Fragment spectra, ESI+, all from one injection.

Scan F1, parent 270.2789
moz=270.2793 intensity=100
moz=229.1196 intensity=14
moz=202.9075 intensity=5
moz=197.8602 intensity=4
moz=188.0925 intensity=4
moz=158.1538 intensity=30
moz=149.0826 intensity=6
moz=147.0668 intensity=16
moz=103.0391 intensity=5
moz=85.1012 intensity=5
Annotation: Ion formula probably C17H36NO+. A better scan would help confirm this. Retention 11.2 min.

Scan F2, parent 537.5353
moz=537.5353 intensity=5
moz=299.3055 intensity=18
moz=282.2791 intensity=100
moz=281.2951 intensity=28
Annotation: [M+H]+ of C34H68N2O2; probably N-[2-(hexadecanoylamino)ethyl]hexadecanamide, CCCCCCCCCCCCCCCC(=O)NCCNC(=O)CCCCCCCCCCCCCCC or a near isomer. Class: Fatty Acyls. Estimated probability 0.73. Retention 11.3 min.
Fragment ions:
  m/z 281.2951 C18H37N2+
  m/z 282.2791 C18H36NO+
  m/z 537.5353 C34H69N2O2+ precursor
Chance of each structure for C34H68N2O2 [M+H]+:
  N-[2-(hexadecanoylamino)ethyl]hexadecanamide, CCCCCCCCCCCCCCCC(=O)NCCNC(=O)CCCCCCCCCCCCCCC (73%)
  2-hexyl-N-[2-(2-hexyldecanoylamino)ethyl]decanamide, CCCCCCCCC(CCCCCC)C(=O)NCCNC(=O)C(CCCCCC)CCCCCCCC (4%)
  other (23%)

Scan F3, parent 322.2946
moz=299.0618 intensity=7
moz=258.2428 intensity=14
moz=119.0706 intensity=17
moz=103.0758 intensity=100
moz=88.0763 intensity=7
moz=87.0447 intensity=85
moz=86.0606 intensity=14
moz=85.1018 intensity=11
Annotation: Likely formula C17H36O4 ([M+NH4]+, ion C17H40NO4+). A better scan would help confirm this. Estimated probability 0.76. Retention 11.1 min.
Fragment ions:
  m/z 85.1018 C6H13+
  m/z 87.0447 C4H7O2+
  m/z 103.0758 C5H11O2+
  m/z 119.0706 C5H11O3+
  m/z 258.2428 C15H32NO2+
Chance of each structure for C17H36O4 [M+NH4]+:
  2-[2-(2-undecoxyethoxy)ethoxy]ethanol, CCCCCCCCCCCOCCOCCOCCO (48%)
  2-[2-[2-(9-methyldecoxy)ethoxy]ethoxy]ethanol, CC(C)CCCCCCCCOCCOCCOCCO (5%)
  other (47%)

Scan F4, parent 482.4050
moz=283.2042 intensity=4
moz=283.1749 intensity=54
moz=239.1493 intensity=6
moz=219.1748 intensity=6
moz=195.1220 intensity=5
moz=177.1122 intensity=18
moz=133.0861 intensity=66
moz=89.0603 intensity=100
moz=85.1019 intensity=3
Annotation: Likely formula C25H52O7 ([M+NH4]+, ion C25H56NO7+). Class: Organooxygen compounds. Estimated probability 0.88. Retention 11.0 min.
Fragment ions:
  m/z 219.1748 C15H23O+
  m/z 239.1493 C10H23O6+
Chance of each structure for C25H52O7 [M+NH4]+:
  CCCCCCCCCCCCCOCCOCCOCCOCCOCCOCCO (27%)
  CCCCCCCCCCCC(C)OCCOCCOCCOCCOCCOCCO (in silico) (8%)
  other (65%)

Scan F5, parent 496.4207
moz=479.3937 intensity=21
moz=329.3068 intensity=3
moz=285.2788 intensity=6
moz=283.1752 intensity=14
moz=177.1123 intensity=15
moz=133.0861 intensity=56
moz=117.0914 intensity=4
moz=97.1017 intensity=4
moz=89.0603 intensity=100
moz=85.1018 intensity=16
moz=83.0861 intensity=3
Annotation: [M+NH4]+ of C26H54O7; a weak lead is 3,6,9,12,15,18-Hexaoxadotriacontan-1-ol, CCCCCCCCCCCCCCOCCOCCOCCOCCOCCOCCO or something close to it. Class: Organooxygen compounds. Estimated probability 0.59. Retention 11.3 min.
Fragment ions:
  m/z 85.1018 C6H13+
  m/z 283.1752 C12H27O7+
Chance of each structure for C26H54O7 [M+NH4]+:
  3,6,9,12,15,18-Hexaoxadotriacontan-1-ol, CCCCCCCCCCCCCCOCCOCCOCCOCCOCCOCCO (59%)
  other (41%)

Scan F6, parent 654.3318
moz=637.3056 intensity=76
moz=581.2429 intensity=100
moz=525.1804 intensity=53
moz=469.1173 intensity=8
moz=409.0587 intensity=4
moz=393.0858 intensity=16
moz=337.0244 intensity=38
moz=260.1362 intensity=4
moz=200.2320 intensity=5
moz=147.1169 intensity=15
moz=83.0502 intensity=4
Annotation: Tentatively CC(C)(C)c1ccc(OP2(=O)OCC3(CO2)COP(=O)(Oc2ccc(C(C)(C)C)cc2C(C)(C)C)OC3)c(C(C)(C)C)c1 (C33H50O8P2, [M+NH4]+). Class: Organic phosphoric acids and derivatives. Estimated probability 0.66. Retention 11.0 min.
Fragment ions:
  m/z 83.0502 C5H7O+
  m/z 147.1169 C11H15+
  m/z 337.0244 C11H15O8P2+
  m/z 525.1804 C25H35O8P2+
  m/z 581.2429 C29H43O8P2+
  m/z 637.3056 C33H51O8P2+
Chance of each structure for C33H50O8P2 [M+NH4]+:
  CC(C)(C)c1ccc(OP2(=O)OCC3(CO2)COP(=O)(Oc2ccc(C(C)(C)C)cc2C(C)(C)C)OC3)c(C(C)(C)C)c1 (66%)
  other (34%)

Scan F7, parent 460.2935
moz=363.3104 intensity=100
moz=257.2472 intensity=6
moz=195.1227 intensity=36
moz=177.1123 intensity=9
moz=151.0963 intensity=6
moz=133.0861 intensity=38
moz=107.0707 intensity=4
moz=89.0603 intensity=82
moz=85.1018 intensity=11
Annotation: The ion is C20H46NO8S+. Class: Organic sulfuric acids and derivatives. Estimated probability 0.99. Retention 11.3 min.
Fragment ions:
  m/z 85.1018 C6H13+
  m/z 89.0603 C4H9O2+
  m/z 107.0707 C4H11O3+
  m/z 133.0861 C6H13O3+
  m/z 151.0963 C6H15O4+
  m/z 177.1123 C8H17O4+
  m/z 195.1227 C8H19O5+

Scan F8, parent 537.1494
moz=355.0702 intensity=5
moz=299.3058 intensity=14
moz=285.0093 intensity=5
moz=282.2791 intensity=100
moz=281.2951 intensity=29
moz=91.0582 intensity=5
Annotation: Reads as siloxane background ion. A better scan would help confirm this. Estimated probability 0.93. Retention 11.2 min.

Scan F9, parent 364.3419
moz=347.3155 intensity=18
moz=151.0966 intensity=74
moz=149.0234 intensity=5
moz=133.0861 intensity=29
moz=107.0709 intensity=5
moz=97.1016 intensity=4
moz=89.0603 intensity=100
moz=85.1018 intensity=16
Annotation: [M+NH4]+ of C20H42O4; a weak lead is 2-[2-(2-tetradecoxyethoxy)ethoxy]ethanol, CCCCCCCCCCCCCCOCCOCCOCCO or something close to it. Class: Organooxygen compounds. Estimated probability 0.61. Retention 11.3 min.
Fragment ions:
  m/z 85.1018 C6H13+
  m/z 107.0709 C4H11O3+
  m/z 151.0966 C6H15O4+
Chance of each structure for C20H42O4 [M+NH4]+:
  2-[2-(2-tetradecoxyethoxy)ethoxy]ethanol, CCCCCCCCCCCCCCOCCOCCOCCO (61%)
  other (39%)

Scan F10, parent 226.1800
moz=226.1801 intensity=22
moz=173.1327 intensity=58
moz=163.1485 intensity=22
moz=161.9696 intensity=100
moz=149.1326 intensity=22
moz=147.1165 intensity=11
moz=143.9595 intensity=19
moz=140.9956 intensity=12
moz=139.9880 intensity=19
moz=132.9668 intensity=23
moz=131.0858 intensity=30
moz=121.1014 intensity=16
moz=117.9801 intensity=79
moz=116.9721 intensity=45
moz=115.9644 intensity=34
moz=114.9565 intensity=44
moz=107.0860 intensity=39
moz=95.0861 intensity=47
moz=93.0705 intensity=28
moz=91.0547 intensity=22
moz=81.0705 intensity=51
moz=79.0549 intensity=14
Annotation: Ion formula probably C13H24NO2+. Some main peaks are unassigned, so the spectrum may be mixed. Retention 11.3 min.

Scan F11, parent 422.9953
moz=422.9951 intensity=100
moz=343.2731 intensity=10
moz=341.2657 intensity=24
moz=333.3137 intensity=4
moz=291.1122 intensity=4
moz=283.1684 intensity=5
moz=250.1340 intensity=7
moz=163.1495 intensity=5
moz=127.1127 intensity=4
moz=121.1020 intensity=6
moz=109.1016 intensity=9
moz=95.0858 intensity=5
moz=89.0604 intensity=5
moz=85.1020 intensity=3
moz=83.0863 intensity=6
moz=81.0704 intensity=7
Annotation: Low-mass fragments fit 121.1020 C9H13+, 109.1016 C8H13+, 95.0858 C7H11+, 89.0604 C4H9O2+, 81.0704 C6H9+. Commonly read as 89.0604 (polyethylene glycol unit), though other structures fit. Retention 11.2 min.

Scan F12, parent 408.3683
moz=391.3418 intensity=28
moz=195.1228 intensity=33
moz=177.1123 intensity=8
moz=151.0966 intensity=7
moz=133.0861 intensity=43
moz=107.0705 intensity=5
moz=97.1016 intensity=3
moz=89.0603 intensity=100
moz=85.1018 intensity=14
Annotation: [M+NH4]+ of C22H46O5; a weak lead is 2-[2-[2-(2-tetradecoxyethoxy)ethoxy]ethoxy]ethanol, CCCCCCCCCCCCCCOCCOCCOCCOCCO or something close to it. Class: Organooxygen compounds. Estimated probability 0.69. Retention 11.3 min.
Fragment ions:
  m/z 85.1018 C6H13+
  m/z 107.0705 C4H11O3+
  m/z 151.0966 C6H15O4+
  m/z 195.1228 C8H19O5+
  m/z 391.3418 C22H47O5+
Chance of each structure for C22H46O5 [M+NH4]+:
  2-[2-[2-(2-tetradecoxyethoxy)ethoxy]ethoxy]ethanol, CCCCCCCCCCCCCCOCCOCCOCCOCCO (69%)
  other (31%)

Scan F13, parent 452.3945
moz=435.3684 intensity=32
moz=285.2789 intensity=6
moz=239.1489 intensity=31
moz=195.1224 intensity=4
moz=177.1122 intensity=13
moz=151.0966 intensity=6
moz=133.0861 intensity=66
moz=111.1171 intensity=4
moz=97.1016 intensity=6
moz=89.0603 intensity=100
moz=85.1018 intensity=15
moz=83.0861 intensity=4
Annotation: [M+NH4]+ of C24H50O6; probably CCCCCCCCCCCCCCOCCOCCOCCOCCOCCO or a near isomer. Class: Organooxygen compounds. Estimated probability 0.73. Retention 11.3 min.
Fragment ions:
  m/z 85.1018 C6H13+
  m/z 97.1016 C7H13+
  m/z 151.0966 C6H15O4+
  m/z 239.1489 C10H23O6+
  m/z 435.3684 C24H51O6+
Chance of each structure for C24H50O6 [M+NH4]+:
  CCCCCCCCCCCCCCOCCOCCOCCOCCOCCO (73%)
  other (27%)

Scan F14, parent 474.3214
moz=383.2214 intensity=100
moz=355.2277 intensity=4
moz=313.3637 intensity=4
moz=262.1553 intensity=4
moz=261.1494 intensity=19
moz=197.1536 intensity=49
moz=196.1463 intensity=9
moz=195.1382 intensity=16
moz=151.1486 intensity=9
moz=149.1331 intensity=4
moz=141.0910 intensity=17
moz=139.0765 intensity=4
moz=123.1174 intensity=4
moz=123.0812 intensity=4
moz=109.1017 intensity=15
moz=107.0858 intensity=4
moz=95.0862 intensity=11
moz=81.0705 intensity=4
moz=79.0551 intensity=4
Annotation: Ion formula probably C28H44NO5+. Another ion of the same compound would help confirm this. Estimated probability 0.57. Retention 11.1 min.
Fragment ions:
  m/z 95.0862 C7H11+
  m/z 107.0858 C8H11+
  m/z 109.1017 C8H13+
  m/z 123.0812 C8H11O+
  m/z 123.1174 C9H15+
  m/z 139.0765 C8H11O2+
  m/z 141.0910 C8H13O2+
  m/z 149.1331 C11H17+
  m/z 151.1486 C11H19+
  m/z 195.1382 C12H19O2+
  m/z 197.1536 C12H21O2+
  m/z 261.1494 C16H21O3+
  m/z 355.2277 C23H31O3+

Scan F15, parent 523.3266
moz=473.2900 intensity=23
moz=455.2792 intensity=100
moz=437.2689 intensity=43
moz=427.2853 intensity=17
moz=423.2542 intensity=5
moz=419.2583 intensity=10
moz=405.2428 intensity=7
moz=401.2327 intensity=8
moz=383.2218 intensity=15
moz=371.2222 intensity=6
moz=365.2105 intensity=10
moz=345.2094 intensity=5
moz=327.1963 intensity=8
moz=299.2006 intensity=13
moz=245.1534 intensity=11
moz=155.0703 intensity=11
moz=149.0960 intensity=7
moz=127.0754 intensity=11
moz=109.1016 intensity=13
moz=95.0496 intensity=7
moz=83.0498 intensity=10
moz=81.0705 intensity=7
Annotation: Likely formula C29H46O8 ([M+H]+, ion C29H47O8+). Estimated probability 0.89. Retention 11.1 min.
Fragment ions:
  m/z 81.0705 C6H9+
  m/z 83.0498 C5H7O+
  m/z 95.0496 C6H7O+
  m/z 109.1016 C8H13+
  m/z 127.0754 C7H11O2+
  m/z 149.0960 C10H13O+
  m/z 155.0703 C8H11O3+
  m/z 299.2006 C20H27O2+
  m/z 405.2428 C27H33O3+
  m/z 419.2583 C28H35O3+
  m/z 423.2542 C27H35O4+
  m/z 427.2853 C27H39O4+
  m/z 437.2689 C28H37O4+
  m/z 473.2900 C28H41O6+

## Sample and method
Source given for the study: environmental samples
Mass spectrometer: Q Exactive
Preparation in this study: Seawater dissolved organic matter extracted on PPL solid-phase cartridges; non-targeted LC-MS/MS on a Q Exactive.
Sample metadata: extract: PPL solid-phase extraction; setting: California Current Ecosystem, summer 2019; material: seawater dissolved organic matter, PPL extract
Dataset: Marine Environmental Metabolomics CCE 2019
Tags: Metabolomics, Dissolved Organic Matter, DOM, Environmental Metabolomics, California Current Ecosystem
